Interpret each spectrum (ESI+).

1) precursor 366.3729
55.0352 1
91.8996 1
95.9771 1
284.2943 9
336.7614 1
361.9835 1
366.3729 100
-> Best ion formula, uncertain: C24H48NO+. Confidence 0.63. Elutes at 6.0 min. Energy setting: 21.
Candidates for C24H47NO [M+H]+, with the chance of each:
  12% N-cyclohexyloctadecanamide, CCCCCCCCCCCCCCCCCC(=O)NC1CCCCC1
  88% other

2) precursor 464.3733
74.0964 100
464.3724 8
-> Best ion formula, uncertain: C28H50NO4+. Confidence 0.78. Elutes at 5.9 min. Energy setting: 21.

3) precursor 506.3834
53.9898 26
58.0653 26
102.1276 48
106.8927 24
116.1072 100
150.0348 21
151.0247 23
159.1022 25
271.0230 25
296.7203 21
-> Best ion formula, uncertain: C30H52NO5+. Confidence 0.66. Elutes at 6.0 min. Energy setting: 21.

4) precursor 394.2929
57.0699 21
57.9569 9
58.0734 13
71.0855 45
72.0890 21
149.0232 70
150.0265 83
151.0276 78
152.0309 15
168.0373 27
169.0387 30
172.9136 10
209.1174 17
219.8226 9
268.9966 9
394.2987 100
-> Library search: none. No confident formula. Elutes at 6.0 min. Energy setting: 21.

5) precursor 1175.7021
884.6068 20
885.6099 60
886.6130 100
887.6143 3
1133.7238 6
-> [M+Na]+ of C57H104N2O21; a weak lead is GM3 d18:1/16:0, CCCCCCCCCCCCCC=CC(O)C(COC1OC(CO)C(OC2OC(CO)C(O)C(OC3(C(=O)O)CC(O)C(NC(C)=O)C(C(O)C(O)CO)O3)C2O)C(O)C1O)NC(=O)CCCCCCCCCCCCCCC or something close to it. Likely class: Sphingolipids. This ion alone may not settle the call. Confidence 0.53. Elutes at 6.0 min. Energy setting: 21.

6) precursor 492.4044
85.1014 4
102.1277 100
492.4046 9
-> Best ion formula, uncertain: C30H54NO4+. Confidence 0.70. Elutes at 5.9 min. Energy setting: 21.

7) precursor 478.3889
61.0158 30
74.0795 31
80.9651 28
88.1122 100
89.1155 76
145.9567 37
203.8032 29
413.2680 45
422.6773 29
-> Best ion formula, uncertain: C29H52NO4+. Much of the strong signal is not assigned to this ion. Elutes at 6.0 min. Energy setting: 21.

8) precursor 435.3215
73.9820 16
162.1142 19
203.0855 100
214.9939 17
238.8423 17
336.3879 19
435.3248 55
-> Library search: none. Ranked ion formulas (unconfirmed): C25H43N2O4+, score 0.09. Elutes at 6.0 min. Energy setting: 21.

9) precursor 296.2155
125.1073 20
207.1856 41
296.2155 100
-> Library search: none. Ranked ion formulas (unconfirmed): C16H30N3S+, score 0.72. The first would be C16H29N3S as [M+H]+. Elutes at 5.9 min. Energy setting: 21.

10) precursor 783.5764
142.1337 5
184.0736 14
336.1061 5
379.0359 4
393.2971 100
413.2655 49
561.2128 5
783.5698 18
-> Assigned ions: 413.2655 C24H38NaO4+, 393.2971 C22H42NaO4+. Ion C46H80NaO8+, likely [M+Na]+ of C46H80O8; structure open. Confidence 0.82. Elutes at 5.9 min. Energy setting: 21.

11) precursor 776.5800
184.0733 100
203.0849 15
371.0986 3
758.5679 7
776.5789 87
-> Tentatively the lipid PC O-34:2;O2 (C42H82NO9P, [M+H]+). Confidence 0.67. Elutes at 6.0 min. Energy setting: 21.

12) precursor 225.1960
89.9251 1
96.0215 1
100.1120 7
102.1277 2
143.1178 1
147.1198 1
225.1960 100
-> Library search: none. No confident formula. Elutes at 6.0 min. Energy setting: 21.

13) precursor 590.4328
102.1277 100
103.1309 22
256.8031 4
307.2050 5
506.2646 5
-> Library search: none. Ranked ion formulas (unconfirmed): C35H61NO4P+, score 0.11. Elutes at 6.0 min. Energy setting: 21.

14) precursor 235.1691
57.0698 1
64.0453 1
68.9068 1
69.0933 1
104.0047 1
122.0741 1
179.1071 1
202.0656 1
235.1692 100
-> Best ion formula, uncertain: C15H23O2+. Elutes at 6.0 min. Energy setting: 21.

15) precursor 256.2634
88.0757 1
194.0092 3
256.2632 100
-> Ion formula C16H34NO+; adduct and structure open. May be an in-source fragment. Elutes at 5.9 min. Energy setting: 21.

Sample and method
Source: Homo sapiens; human cytomegalovirus
Instrument: Thermo Orbitrap Exploris 240
Study design: Human foreskin fibroblasts infected with HCMV were treated with the viral DNA synthesis inhibitor phosphonoacetic acid or water vehicle. The study tests whether late viral gene expression is required for the increase in phosphatidylcholine lipids seen in infection.
Sample metadata: dose: 100 ug/mL; time: 72 hours post infection; strain: primary human foreskin fibroblasts (HFF); method: positive mode, reversed phase C18; material: cultured primary fibroblast cells; treatment: HCMV infection with phosphonoacetic acid
Data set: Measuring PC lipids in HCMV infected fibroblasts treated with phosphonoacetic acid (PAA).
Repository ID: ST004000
